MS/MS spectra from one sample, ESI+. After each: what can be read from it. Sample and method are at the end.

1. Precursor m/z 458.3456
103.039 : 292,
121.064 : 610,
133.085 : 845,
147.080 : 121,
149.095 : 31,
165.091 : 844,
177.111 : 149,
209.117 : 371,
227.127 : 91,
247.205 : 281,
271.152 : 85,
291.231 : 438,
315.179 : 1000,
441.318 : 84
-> Tentatively CCCCCCC(C)(C)c1ccc(OCCOCCOCCOCCOCCO)cc1 or a related isomer (C25H44O6, [M+NH4]+). Class: Benzene and substituted derivatives. Estimated probability 0.51. It comes off at 988 s.
Chance of each structure for C25H44O6 [M+NH4]+: CCCCCCC(C)(C)c1ccc(OCCOCCOCCOCCOCCO)cc1 (0.39); CCCCCCCCCc1ccc(OCCOCCOCCOCCOCCO)cc1 (0.16); other (0.45)
Assigned peaks: 103.039: C4H7O3+; 121.064: C8H9O+; 147.080: C10H11O+; 165.091: C10H13O2+; 209.117: C12H17O3+; 227.127: C12H19O4+; 247.205: C17H27O+; 271.152: C14H23O5+ (loss of C11H25NO); 315.179: C16H27O6+ (loss of C9H21N); 441.318: C25H45O6+ (loss of NH3)

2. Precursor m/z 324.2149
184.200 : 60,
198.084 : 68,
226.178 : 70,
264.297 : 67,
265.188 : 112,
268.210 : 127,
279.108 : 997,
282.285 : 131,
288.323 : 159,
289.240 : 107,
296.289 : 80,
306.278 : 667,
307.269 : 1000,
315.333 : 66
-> Tentative composition C18H30NO4+. A better scan would help confirm this. Much of the strong signal is not assigned to this ion. It comes off at 1071 s.

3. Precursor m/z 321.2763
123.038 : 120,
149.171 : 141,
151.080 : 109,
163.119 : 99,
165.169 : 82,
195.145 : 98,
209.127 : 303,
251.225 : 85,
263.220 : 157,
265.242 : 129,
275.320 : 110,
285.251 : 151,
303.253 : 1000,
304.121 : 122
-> Tentative composition C21H37O2+. A better scan would help confirm this. Much of the strong signal is not assigned to this ion. It comes off at 1018 s.

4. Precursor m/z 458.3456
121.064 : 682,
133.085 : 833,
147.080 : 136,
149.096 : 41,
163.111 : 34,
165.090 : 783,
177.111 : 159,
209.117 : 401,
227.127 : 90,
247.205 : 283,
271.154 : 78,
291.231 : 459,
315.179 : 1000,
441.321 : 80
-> Tentatively CCCCCCC(C)(C)c1ccc(OCCOCCOCCOCCOCCO)cc1 or a related isomer (C25H44O6, [M+NH4]+). Class: Benzene and substituted derivatives. Estimated probability 0.52. It comes off at 1054 s.
Chance of each structure for C25H44O6 [M+NH4]+: CCCCCCC(C)(C)c1ccc(OCCOCCOCCOCCOCCO)cc1 (0.30); CCCCCCCCCc1ccc(OCCOCCOCCOCCOCCO)cc1 (0.11); CCCCCC(C)(CC)c1ccc(OCCOCCOCCOCCOCCO)cc1 (0.04); CCC(C)CCC(CC)c1ccc(OCCOCCOCCOCCOCCO)cc1 (0.04); other (0.51)
Assigned peaks: 121.064: C8H9O+; 147.080: C10H11O+; 149.096: C10H13O+; 165.090: C10H13O2+; 209.117: C12H17O3+; 227.127: C12H19O4+; 247.205: C17H27O+; 271.154: C14H23O5+ (loss of C11H25NO); 315.179: C16H27O6+ (loss of C9H21N); 441.321: C25H45O6+ (loss of NH3)

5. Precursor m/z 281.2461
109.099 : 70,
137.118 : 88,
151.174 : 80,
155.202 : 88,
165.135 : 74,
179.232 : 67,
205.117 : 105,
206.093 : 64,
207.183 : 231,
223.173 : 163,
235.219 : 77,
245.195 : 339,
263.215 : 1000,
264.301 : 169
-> Tentative composition C18H33O2+. A better scan would help confirm this. Much of the strong signal is not assigned to this ion. It comes off at 1007 s.

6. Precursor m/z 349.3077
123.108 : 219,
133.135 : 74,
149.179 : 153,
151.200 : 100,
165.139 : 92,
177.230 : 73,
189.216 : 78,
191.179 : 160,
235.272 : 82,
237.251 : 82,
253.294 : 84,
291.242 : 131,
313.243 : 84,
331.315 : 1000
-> Composition C23H41O2+; not identified further. A better scan would help confirm this. Much of the strong signal is not assigned to this ion. It comes off at 1023 s.

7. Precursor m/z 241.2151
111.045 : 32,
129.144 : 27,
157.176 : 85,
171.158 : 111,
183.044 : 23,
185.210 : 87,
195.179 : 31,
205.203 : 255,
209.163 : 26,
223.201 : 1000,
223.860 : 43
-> Tentative composition C15H29O2+. It comes off at 1059 s.

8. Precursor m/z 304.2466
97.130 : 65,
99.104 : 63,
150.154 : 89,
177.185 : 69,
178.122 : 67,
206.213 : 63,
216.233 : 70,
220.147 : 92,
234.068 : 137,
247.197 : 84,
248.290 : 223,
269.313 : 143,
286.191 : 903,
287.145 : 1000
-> Tentative composition C16H34NO4+. A better scan would help confirm this. It comes off at 1078 s.

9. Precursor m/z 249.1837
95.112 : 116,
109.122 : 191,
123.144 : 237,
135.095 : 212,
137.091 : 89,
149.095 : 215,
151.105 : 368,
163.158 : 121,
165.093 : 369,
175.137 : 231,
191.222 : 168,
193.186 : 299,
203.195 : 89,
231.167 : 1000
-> Composition C16H25O2+; not identified further. A better scan would help confirm this. Much of the strong signal is not assigned to this ion. It comes off at 1014 s.

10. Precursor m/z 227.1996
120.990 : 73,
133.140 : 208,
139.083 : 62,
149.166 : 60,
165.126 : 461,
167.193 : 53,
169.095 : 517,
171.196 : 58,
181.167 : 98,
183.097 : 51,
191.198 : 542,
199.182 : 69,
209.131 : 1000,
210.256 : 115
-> Tentative composition C14H27O2+. A better scan would help confirm this. Much of the strong signal is not assigned to this ion. It comes off at 998 s.

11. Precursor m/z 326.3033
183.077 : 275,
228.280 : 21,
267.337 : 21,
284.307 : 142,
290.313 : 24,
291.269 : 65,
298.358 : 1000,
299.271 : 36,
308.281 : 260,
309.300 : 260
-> Composition C20H40NO2+; not identified further. Much of the strong signal is not assigned to this ion. It comes off at 1057 s.

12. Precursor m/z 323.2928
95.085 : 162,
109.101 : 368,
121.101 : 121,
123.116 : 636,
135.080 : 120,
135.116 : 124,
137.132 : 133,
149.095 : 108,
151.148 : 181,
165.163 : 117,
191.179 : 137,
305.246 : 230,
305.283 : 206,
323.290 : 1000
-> Composition C21H39O2+; not identified further. A better scan would help confirm this. Estimated probability 0.92. It comes off at 1007 s.
Assigned peaks: 95.085: C7H11+; 109.101: C8H13+; 121.101: C9H13+; 123.116: C9H15+; 135.080: C9H11O+ (loss of C12H28O); 135.116: C10H15+ (loss of C11H24O2); 137.132: C10H17+ (loss of C11H22O2); 149.095: C10H13O+ (loss of C11H26O); 151.148: C11H19+ (loss of C10H20O2); 165.163: C12H21+ (loss of C9H18O2); 191.179: C14H23+ (loss of C7H16O2); 305.283: C21H37O+ (loss of H2O); 323.290: C21H39O2+ (precursor)

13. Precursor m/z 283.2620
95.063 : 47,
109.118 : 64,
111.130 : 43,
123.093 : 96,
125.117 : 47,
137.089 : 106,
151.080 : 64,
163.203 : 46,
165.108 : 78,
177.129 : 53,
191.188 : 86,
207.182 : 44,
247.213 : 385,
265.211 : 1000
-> Tentative composition C18H35O2+. Much of the strong signal is not assigned to this ion. It comes off at 1032 s.

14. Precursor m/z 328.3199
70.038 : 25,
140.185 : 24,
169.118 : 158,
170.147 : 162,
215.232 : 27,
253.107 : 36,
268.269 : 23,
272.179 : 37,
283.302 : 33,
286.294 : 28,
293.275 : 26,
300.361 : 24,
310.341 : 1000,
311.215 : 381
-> Tentative composition C20H42NO2+. Much of the strong signal is not assigned to this ion. It comes off at 1017 s.

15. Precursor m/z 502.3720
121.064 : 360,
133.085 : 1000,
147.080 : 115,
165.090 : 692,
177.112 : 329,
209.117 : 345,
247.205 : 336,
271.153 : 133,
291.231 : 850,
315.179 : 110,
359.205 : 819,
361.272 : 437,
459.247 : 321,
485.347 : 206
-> Tentatively CCCCCCCCCc1ccc(OCCOCCOCCOCCOCCOCCO)cc1 or a related isomer (C27H48O7, [M+NH4]+). Estimated probability 0.51. It comes off at 1038 s.
Chance of each structure for C27H48O7 [M+NH4]+: CCCCCCCCCc1ccc(OCCOCCOCCOCCOCCOCCO)cc1 (0.21); CCCCCCC(C)(C)c1ccc(OCCOCCOCCOCCOCCOCCO)cc1 (0.09); other (0.70)
Assigned peaks: 121.064: C8H9O+; 147.080: C10H11O+; 165.090: C10H13O2+; 209.117: C12H17O3+; 247.205: C17H27O+; 271.153: C14H23O5+; 315.179: C16H27O6+ (loss of C11H25NO); 359.205: C18H31O7+ (loss of C9H21N); 485.347: C27H49O7+ (loss of NH3)

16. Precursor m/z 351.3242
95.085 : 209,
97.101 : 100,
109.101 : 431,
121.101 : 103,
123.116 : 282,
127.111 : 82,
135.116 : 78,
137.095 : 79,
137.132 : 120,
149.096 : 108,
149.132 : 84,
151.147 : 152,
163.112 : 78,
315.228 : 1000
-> Likely formula C23H42O2 ([M+H]+, ion C23H43O2+). Estimated probability 0.80. It comes off at 1066 s.
Assigned peaks: 95.085: C7H11+; 97.101: C7H13+; 109.101: C8H13+; 121.101: C9H13+; 123.116: C9H15+; 127.111: C8H15O+; 135.116: C10H15+; 137.095: C9H13O+; 137.132: C10H17+; 149.096: C10H13O+; 149.132: C11H17+; 151.147: C11H19+; 163.112: C11H15O+ (loss of C12H28O)

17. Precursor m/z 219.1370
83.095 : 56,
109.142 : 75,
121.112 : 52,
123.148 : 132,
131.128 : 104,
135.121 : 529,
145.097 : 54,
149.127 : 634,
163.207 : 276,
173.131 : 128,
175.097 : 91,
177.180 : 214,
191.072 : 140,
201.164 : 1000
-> Composition C14H19O2+; not identified further. A better scan would help confirm this. Much of the strong signal is not assigned to this ion. It comes off at 1033 s.

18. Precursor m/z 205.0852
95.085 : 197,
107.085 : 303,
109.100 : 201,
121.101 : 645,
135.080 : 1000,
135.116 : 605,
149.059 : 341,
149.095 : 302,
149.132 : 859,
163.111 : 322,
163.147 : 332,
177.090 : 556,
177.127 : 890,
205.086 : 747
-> Composition C12H13O3+; not identified further. It comes off at 1035 s.

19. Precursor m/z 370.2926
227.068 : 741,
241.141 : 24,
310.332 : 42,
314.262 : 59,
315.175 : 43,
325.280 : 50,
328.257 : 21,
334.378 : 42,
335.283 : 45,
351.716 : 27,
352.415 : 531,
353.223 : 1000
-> Tentative composition C21H40NO4+. A better scan would help confirm this. Much of the strong signal is not assigned to this ion. It comes off at 1024 s.

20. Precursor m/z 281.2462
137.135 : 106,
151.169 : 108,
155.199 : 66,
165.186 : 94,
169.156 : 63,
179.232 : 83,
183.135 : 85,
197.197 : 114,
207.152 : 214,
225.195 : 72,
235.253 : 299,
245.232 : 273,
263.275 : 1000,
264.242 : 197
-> Tentative composition C18H33O2+. A better scan would help confirm this. Much of the strong signal is not assigned to this ion. It comes off at 1074 s.

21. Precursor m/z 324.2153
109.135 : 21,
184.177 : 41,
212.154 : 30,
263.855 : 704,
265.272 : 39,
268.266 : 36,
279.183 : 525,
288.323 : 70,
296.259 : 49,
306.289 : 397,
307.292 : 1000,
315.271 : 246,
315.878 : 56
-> Tentative composition C18H30NO4+. A better scan would help confirm this. Much of the strong signal is not assigned to this ion. It comes off at 1005 s.

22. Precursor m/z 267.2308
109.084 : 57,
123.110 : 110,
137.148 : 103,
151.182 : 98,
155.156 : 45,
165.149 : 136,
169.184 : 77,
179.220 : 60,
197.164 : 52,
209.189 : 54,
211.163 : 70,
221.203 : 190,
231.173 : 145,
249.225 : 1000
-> Tentative composition C17H31O2+. Much of the strong signal is not assigned to this ion. It comes off at 1058 s.

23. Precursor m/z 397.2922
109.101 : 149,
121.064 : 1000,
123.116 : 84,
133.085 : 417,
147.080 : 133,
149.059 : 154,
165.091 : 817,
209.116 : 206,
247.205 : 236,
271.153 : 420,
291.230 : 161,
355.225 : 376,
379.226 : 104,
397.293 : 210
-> Tentative composition C23H41O5+. This ion alone may not settle the call. Estimated probability 0.51. It comes off at 1063 s.
Assigned peaks: 109.101: C8H13+; 121.064: C8H9O+; 123.116: C9H15+; 147.080: C10H11O+; 149.059: C9H9O2+; 165.091: C10H13O2+; 209.116: C12H17O3+ (loss of C11H24O2); 247.205: C17H27O+ (loss of C6H14O4); 271.153: C14H23O5+ (loss of C9H18); 291.230: C19H31O2+ (loss of C4H10O3); 397.293: C23H41O5+ (precursor)

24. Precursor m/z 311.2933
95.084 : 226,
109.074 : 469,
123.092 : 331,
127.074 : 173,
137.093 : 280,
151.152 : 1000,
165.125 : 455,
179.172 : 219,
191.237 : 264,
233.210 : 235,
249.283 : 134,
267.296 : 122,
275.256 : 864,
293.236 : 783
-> Tentative composition C20H39O2+. Much of the strong signal is not assigned to this ion. It comes off at 1029 s.

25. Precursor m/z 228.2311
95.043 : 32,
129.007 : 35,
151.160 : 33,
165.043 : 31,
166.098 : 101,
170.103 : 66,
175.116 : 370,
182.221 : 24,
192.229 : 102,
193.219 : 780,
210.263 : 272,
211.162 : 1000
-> Tentative composition C14H30NO+. Much of the strong signal is not assigned to this ion. It comes off at 1062 s.

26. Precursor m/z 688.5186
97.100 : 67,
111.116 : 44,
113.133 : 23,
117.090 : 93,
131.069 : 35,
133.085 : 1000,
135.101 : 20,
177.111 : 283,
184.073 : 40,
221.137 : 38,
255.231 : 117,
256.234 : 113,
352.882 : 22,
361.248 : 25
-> Tentatively CCCCCCCCCCCCOCCOCCOCCOCCOCCOCCOCCOCCOCCOCCOCCO or a related isomer (C34H70O12, [M+NH4]+). Class: Organooxygen compounds. Estimated probability 0.67. It comes off at 1064 s.
Chance of each structure for C34H70O12 [M+NH4]+: CCCCCCCCCCCCOCCOCCOCCOCCOCCOCCOCCOCCOCCOCCOCCO (0.67); other (0.33)
Assigned peaks: 97.100: C7H13+; 111.116: C8H15+; 117.090: C6H13O2+; 133.085: C6H13O3+; 177.111: C8H17O4+; 255.231: C16H31O2+

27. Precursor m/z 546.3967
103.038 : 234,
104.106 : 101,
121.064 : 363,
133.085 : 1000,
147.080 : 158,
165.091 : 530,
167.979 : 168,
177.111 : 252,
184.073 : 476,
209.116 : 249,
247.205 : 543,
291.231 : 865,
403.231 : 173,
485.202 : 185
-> Ranked ion formulas (unconfirmed): C29H56NO8+ (score 0.71, explains 83%). Under C29H56NO8+: peaks explained: 403.231 C20H35O8+, 291.231 C19H31O2+, 247.205 C17H27O+, 209.116 C12H17O3+, 165.091 C10H13O2+, 147.080 C10H11O+, 121.064 C8H9O+, 103.038 C4H7O3+. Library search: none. It comes off at 986 s.

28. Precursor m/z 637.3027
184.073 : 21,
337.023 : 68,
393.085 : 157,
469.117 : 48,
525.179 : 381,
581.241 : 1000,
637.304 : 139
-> Precursor loses C4H8 to 581.241. Ranked ion formulas (unconfirmed): C29H49O15+ (score 0.83, explains 93%). If right, neutral C29H48O15, [M+H]+. Under C29H49O15+: assigned ions: 581.241 C25H41O15+, 525.179 C21H33O15+, 469.117 C17H25O15+, 393.085 C11H21O15+, 337.023 C7H13O15+. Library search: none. It comes off at 1062 s.

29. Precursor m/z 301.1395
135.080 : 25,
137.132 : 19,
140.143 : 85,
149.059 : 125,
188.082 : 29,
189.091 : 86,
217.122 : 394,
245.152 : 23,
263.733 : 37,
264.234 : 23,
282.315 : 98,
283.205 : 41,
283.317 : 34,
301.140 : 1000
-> Tentative composition C16H22NaO4+. A better scan would help confirm this. Estimated probability 0.62. It comes off at 1015 s.
Assigned peaks: 135.080: C9H11O+ (loss of C7H11NaO3); 137.132: C10H17+ (loss of C6H5NaO4); 149.059: C9H9O2+ (loss of C7H13NaO2); 189.091: C12H13O2+ (loss of C4H9NaO2); 217.122: C14H17O2+ (loss of C2H5NaO2); 301.140: C16H22NaO4+ (precursor)

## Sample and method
Source: Homo sapiens
Mass spectrometer: LTQ Orbitrap Velos
Preparation in this study: MPLEx chloroform/methanol extraction, lipid (organic) phase analysed by LC-MS/MS on LTQ Orbitrap Velos, HSS T3 column, positive mode.
Method: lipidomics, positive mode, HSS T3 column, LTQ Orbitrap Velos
Treatment: icMERS-CoV infection
Extract: MPLEx chloroform phase (lipids)
Time: 0 h
Material: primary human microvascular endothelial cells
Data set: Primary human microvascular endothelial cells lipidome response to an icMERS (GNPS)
